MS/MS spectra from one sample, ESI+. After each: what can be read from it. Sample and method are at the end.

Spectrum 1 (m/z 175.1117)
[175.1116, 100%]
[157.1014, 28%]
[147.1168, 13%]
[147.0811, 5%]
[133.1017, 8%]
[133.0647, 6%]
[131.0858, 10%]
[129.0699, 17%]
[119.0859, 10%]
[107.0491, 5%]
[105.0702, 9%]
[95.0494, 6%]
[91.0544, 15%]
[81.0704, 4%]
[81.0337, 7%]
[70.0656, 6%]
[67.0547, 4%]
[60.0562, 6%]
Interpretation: Precursor loses H2O to 157.1014, CO to 147.1168, C2H2O to 133.1017, C2H6O to 129.0699. Low-mass fragments fit 157.1014 C12H13+, 147.1168 C11H15+, 133.1017 C10H13+, 131.0858 C10H11+, 129.0699 C10H9+, 119.0859 C9H11+, 107.0491 C7H7O+, 105.0702 C8H9+, 95.0494 C6H7O+, 91.0544 C7H7+, 81.0704 C6H9+, 81.0337 C5H5O+, 67.0547 C5H7+. No confident formula. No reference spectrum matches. Eluted at 586 s.

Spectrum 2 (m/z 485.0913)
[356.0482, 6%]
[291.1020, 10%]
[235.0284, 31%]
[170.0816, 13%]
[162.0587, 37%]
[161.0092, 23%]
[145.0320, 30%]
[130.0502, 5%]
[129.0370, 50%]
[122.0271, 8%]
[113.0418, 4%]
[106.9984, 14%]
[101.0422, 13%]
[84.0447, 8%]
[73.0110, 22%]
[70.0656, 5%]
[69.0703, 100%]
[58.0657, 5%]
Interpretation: Low-mass fragments fit 170.0816 C8H12NO3+, 84.0447 C4H6NO+, 69.0703 C5H9+. No confident formula. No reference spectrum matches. Eluted at 496 s.

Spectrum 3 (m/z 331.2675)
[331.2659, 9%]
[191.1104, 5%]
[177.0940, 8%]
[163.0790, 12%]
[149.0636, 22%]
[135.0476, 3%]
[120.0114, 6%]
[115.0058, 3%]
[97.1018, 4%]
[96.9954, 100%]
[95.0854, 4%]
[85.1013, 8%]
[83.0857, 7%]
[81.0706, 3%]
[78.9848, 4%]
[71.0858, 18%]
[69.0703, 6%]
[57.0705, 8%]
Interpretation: Low-mass fragments fit 85.1013 C6H13+, 83.0857 C6H11+, 71.0858 C5H11+, 69.0703 C5H9+, 57.0705 C4H9+. No confident formula. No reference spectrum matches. Eluted at 693 s.

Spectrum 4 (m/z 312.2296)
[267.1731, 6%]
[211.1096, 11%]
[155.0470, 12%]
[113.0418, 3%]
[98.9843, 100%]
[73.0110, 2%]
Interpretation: C14H35NO4P+; most likely C14H31O4P as [M+NH4]+. No structure assigned. Likely class: Organic phosphoric acids and derivatives. Estimated probability 0.72. Eluted at 702 s.
Annotated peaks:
  98.9843: H4O4P+
  155.0470: C4H12O4P+
  211.1096: C8H20O4P+
  267.1731: C12H28O4P+
Possible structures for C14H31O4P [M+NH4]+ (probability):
  dibutyl hexyl phosphate, CCCCCCOP(=O)(OCCCC)OCCCC, p=11%
  butyl ethyl octyl phosphate, CCCCCCCCOP(=O)(OCC)OCCCC, p=4%
  something else, p=85%

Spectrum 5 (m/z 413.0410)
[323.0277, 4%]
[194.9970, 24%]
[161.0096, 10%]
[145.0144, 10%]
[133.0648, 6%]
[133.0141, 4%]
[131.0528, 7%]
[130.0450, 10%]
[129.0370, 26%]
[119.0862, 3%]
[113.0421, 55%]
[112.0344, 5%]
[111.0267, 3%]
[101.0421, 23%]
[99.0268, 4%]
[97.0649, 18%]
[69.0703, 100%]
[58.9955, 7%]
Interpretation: Low-mass fragments fit 97.0649 C6H9O+, 69.0703 C5H9+. Tentative formulas, best first: C14H13N4O9S+ (92% of fragment height). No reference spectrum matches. Eluted at 641 s.

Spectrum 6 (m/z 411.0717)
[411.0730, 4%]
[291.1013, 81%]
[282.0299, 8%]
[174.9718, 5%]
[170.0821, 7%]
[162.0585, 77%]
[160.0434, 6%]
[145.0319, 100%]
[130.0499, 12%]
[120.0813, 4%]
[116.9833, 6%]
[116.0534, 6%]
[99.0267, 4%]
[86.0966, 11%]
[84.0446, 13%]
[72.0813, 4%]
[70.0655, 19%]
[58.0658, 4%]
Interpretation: Low-mass fragments fit 130.0499 C5H8NO3+, 86.0966 C5H12N+, 84.0446 C4H6NO+, 70.0655 C4H8N+. No confident formula. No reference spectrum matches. Eluted at 229 s.

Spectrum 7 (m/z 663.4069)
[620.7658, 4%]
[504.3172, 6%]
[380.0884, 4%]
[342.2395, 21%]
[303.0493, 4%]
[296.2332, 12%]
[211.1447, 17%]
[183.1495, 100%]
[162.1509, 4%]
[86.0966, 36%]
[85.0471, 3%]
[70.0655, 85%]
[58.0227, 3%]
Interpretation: Low-mass fragments fit 86.0966 C5H12N+, 70.0655 C4H8N+. Tentative formulas, best first: C32H59N2O12+ (75% of fragment height). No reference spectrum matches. Eluted at 497 s.

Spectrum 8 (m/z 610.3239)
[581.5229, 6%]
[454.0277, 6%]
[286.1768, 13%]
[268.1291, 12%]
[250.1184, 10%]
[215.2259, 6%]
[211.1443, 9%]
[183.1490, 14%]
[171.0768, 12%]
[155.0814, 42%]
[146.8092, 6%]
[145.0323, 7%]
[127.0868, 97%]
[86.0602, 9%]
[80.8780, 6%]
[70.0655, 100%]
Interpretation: Low-mass fragments fit 171.0768 C7H11N2O3+, 155.0814 C7H11N2O2+, 127.0868 C6H11N2O+, 86.0602 C4H8NO+, 70.0655 C4H8N+. Tentative formulas, best first: C32H44N5O7+ (77% of fragment height). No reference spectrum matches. Eluted at 191 s.

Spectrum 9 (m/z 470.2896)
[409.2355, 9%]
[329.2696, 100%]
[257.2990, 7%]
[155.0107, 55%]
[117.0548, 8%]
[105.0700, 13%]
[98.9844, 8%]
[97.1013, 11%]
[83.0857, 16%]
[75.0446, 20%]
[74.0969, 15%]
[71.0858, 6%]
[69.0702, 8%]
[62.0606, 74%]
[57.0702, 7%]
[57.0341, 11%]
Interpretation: A weak lead: LPE 16:0;O, C21H44NO8P, [M+H]+. Estimated probability 0.67. Eluted at 663 s.
Annotated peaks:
  57.0341: C3H5O+
  57.0702: C4H9+
  62.0606: C2H8NO+
  69.0702: C5H9+
  71.0858: C5H11+
  74.0969: C4H12N+
  75.0446: C3H7O2+
  83.0857: C6H11+
  97.1013: C7H13+
  98.9844: H4O4P+
  105.0700: C8H9+
  117.0548: C5H9O3+
  155.0107: C3H8O5P+
  329.2696: C19H37O4+
  409.2355: C19H38O7P+

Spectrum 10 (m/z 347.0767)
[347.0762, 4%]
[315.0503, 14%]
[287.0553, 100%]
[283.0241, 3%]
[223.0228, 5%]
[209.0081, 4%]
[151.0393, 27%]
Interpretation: C17H15O8+; most likely C17H14O8 as [M+H]+. No structure assigned. Estimated probability 0.83. Eluted at 496 s.
Annotated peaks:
  151.0393: C8H7O3+
  287.0553: C15H11O6+
  315.0503: C16H11O7+
  347.0762: C17H15O8+ precursor
Possible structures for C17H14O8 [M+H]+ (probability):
  2'-hydroxybisdechlorogeodin, COC(=O)C1=C(O)C(=O)C=C(OC)C12Oc1cc(C)cc(O)c1C2=O, p=39%
  COC(=O)C1=CC(=O)C=C(OC)C12OC(=O)c1c(O)cc(C)cc1O2, p=10%
  COC(=O)C1(c2c(OC)oc3cccc(O)c3c2=O)OC=C(C)C1=O, p=5%
  COC(=O)C1=CC(OC)=CC(=O)C12OC(=O)c1c(O)cc(C)cc1O2, p=5%
  something else, p=41%

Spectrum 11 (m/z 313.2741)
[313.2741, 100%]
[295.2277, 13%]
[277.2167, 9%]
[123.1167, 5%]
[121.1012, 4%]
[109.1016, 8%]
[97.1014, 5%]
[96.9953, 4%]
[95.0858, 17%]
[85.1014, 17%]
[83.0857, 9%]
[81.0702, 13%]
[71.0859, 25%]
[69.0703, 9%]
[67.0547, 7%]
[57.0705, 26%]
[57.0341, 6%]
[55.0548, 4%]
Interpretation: Probably MG 16:0, C19H38O4, as [M+H-H2O]+. Estimated probability 0.80. Eluted at 693 s.
Annotated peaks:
  55.0548: C4H7+
  57.0341: C3H5O+
  57.0705: C4H9+
  67.0547: C5H7+
  69.0703: C5H9+
  71.0859: C5H11+
  81.0702: C6H9+
  83.0857: C6H11+
  85.1014: C6H13+
  95.0858: C7H11+
  97.1014: C7H13+
  109.1016: C8H13+
  121.1012: C9H13+
  123.1167: C9H15+
  313.2741: C19H37O3+ precursor

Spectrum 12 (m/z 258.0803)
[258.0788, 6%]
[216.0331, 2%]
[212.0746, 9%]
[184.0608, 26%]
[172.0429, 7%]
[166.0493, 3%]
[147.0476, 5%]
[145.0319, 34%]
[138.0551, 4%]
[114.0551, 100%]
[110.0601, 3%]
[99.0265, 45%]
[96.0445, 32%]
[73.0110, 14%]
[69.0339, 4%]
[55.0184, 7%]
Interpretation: Tentative composition C11H16NO4S+. Likely class: Carboxylic acids and derivatives. Estimated probability 0.72. Eluted at 444 s.
Annotated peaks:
  55.0184: C3H3O+
  73.0110: C3H5S+
  96.0445: C5H6NO+
  99.0265: C5H7S+
  114.0551: C5H8NO2+
  145.0319: C6H9O2S+
  147.0476: C6H11O2S+
  172.0429: C7H10NO2S+
  184.0608: C8H10NO4+
  212.0746: C10H14NO2S+
  258.0788: C11H16NO4S+ precursor

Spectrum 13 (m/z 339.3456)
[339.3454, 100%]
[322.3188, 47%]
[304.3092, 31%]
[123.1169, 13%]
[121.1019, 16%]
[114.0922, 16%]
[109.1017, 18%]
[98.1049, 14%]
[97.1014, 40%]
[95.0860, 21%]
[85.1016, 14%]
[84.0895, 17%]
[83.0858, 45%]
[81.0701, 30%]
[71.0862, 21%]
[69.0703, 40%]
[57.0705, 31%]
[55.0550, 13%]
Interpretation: The ion is C22H44NO+. Likely class: Fatty Acyls. What was isolated is the M+1 isotope of that ion. Estimated probability 0.98. Eluted at 833 s.

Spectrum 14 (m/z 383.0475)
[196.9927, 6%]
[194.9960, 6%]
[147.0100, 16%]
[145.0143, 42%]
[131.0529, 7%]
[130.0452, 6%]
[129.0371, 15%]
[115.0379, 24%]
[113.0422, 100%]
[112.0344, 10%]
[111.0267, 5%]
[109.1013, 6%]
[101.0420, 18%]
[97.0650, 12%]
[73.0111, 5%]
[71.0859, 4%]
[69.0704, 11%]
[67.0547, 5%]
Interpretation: Low-mass fragments fit 109.1013 C8H13+, 97.0650 C6H9O+, 69.0704 C5H9+, 67.0547 C5H7+. No confident formula. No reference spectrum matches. Eluted at 708 s.

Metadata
Source given for the study: 818|Bacteroides thetaiotaomicron
MS platform: Q Exactive
Time: 0 h
Method: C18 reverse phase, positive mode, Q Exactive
Extract: C18 SPE, methanol-water (1:1)
Medium: PSB
Treatment: Onions extract
Data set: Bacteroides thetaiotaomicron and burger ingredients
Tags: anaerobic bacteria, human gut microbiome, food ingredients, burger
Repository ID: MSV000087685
